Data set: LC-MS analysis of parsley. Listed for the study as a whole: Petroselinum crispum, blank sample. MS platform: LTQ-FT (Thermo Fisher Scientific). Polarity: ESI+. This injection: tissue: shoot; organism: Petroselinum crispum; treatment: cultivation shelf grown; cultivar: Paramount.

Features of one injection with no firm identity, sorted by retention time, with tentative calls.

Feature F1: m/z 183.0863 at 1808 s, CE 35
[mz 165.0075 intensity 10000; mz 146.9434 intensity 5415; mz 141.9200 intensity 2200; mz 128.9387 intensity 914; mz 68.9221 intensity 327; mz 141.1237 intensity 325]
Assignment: Tentative composition C6H15O6+. Much of the strong signal is not assigned to this ion.

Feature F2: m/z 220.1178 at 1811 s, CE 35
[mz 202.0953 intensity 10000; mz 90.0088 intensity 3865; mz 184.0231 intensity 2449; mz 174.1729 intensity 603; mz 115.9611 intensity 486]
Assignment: Tentative composition C9H18NO5+. This scan alone may not settle the call. Much of the strong signal is not assigned to this ion.

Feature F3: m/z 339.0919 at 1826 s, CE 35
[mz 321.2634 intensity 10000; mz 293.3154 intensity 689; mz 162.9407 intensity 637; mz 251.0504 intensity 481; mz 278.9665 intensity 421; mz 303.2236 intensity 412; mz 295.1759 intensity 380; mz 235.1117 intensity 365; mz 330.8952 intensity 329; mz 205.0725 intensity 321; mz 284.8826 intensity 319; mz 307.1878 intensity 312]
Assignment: Tentative composition C12H19O11+. Much of the strong signal is not assigned to this ion.

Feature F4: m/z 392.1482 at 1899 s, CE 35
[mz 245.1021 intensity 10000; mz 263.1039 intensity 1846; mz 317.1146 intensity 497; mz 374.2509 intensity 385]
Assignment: Tentative formulas, best first: C16H27NO8P+ (75% of fragment height).

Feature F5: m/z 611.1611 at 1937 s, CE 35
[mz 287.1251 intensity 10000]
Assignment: Composition C27H31O16+; not identified further. This scan alone may not settle the call.

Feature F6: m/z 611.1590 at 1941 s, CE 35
[mz 287.0775 intensity 10000 ion C12H15O8+]
Assignment: Composition C27H31O16+; not identified further. This scan alone may not settle the call.
Possible structures (probability): 0.20 Cyanidin-3-O-sophoroside, [O-]c1cc(-c2[o+]c3cc(O)cc(O)c3cc2OC2OC(CO)C(O)C(O)C2OC2OC(CO)C(O)C(O)C2O)ccc1O as [M+H]+ | 0.05 cyanidin 3,7-di-O-glucoside, OCC1OC(Oc2cc3c(O)cc(=[O+]C4OC(CO)C(O)C(O)C4O)cc-3oc2-c2ccc(O)c(O)c2)C(O)C(O)C1O as [M]+ | 0.04 kaempferol-3-O-hexoxyl-hexoside, O=c1c(OC2OC(COC3OC(CO)C(O)C(O)C3O)C(O)C(O)C2O)c(-c2ccc(O)cc2)oc2cc(O)cc(O)c12 as [M+H]+ | 0.03 Luteolin 7-O-sophoroside, O=c1cc(-c2ccc(O)c(O)c2)oc2cc(OC3OC(CO)C(O)C(O)C3OC3OC(CO)C(O)C(O)C3O)cc(O)c12 as [M+H]+ | 0.68 none of these

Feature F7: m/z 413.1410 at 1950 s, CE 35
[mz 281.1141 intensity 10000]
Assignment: Tentatively N6-Threonylcarbamoyladenosine, CC(O)C(NC(=O)Nc1ncnc2c1ncn2C1OC(CO)C(O)C1O)C(=O)O (C15H20N6O8, [M+H]+). This scan alone may not settle the call.
Possible structures for C15H20N6O8 [M+H]+ (probability): 0.61 N6-Threonylcarbamoyladenosine, CC(O)C(NC(=O)Nc1ncnc2c1ncn2C1OC(CO)C(O)C1O)C(=O)O | 0.39 none of these

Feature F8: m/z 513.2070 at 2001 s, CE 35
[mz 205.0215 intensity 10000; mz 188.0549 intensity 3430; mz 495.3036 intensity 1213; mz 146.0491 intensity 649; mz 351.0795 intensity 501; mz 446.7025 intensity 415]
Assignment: Tentative formulas, best first: C23H33N2O11+ (42% of fragment height).

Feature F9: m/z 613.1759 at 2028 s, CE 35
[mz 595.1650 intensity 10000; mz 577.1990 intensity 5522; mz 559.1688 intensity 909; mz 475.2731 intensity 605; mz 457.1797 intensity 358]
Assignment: Mass differences fit H2O to 595.1650, HCl to 577.1990.

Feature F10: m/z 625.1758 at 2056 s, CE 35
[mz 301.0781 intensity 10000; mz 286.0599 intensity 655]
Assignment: Tentative composition C28H33O16+.

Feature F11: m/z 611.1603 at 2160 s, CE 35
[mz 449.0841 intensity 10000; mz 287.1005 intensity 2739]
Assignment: Tentative composition C27H31O16+. This scan alone may not settle the call.

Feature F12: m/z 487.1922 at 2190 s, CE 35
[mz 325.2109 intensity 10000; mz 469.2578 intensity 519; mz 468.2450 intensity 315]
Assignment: Tentative formulas, best first: C21H31N2O11+ (49% of fragment height).

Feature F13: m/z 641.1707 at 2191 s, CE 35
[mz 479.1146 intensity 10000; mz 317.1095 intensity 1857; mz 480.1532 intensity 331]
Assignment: Tentative composition C28H33O17+. This scan alone may not settle the call.

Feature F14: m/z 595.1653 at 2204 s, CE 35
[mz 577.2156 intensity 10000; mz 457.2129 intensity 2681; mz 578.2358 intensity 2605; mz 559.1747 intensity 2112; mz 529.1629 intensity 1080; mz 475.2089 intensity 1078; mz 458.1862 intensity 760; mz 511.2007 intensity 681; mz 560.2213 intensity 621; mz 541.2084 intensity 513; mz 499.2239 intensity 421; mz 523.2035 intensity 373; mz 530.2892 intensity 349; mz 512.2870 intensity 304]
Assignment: Tentative composition C27H31O15+. This scan alone may not settle the call. Much of the strong signal is not assigned to this ion.

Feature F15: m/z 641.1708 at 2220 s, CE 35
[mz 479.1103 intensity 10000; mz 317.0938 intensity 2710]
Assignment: Tentative composition C28H33O17+. This scan alone may not settle the call. Much of the strong signal is not assigned to this ion.

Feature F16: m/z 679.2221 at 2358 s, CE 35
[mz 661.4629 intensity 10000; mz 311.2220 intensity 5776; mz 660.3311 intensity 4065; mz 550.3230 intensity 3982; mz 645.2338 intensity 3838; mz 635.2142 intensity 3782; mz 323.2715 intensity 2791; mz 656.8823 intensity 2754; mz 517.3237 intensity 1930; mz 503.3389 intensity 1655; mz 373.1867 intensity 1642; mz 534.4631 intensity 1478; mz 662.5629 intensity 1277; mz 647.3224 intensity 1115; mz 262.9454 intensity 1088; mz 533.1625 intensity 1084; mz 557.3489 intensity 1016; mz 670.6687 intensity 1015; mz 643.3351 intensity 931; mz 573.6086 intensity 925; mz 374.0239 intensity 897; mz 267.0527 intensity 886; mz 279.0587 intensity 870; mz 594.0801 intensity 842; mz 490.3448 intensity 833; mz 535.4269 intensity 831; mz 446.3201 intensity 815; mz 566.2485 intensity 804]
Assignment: Mass differences fit H2S to 645.2338, C6H10O4 to 533.1625.

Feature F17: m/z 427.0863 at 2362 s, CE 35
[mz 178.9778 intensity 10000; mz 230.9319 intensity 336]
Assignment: Likely inorganic or metal-containing ion.

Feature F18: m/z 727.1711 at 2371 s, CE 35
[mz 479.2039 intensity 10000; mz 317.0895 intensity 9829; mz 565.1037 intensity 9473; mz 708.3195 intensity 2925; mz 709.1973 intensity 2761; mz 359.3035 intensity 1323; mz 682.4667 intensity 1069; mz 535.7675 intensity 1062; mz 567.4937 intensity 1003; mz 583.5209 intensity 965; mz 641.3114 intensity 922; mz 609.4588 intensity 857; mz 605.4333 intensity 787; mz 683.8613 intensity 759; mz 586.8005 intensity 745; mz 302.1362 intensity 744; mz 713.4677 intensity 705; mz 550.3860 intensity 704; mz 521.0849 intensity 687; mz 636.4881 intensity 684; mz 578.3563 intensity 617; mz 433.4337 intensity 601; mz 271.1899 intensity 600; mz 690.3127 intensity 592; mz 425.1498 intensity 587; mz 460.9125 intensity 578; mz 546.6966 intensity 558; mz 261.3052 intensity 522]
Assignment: Tentative formulas, best first: C23H41N2O20P2+ (46% of fragment height).

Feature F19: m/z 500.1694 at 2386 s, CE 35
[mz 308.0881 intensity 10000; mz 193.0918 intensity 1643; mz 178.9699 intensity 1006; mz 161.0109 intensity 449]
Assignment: Tentative formulas, best first: C21H30N3O9S+ (81% of fragment height). The spectrum may be mixed.
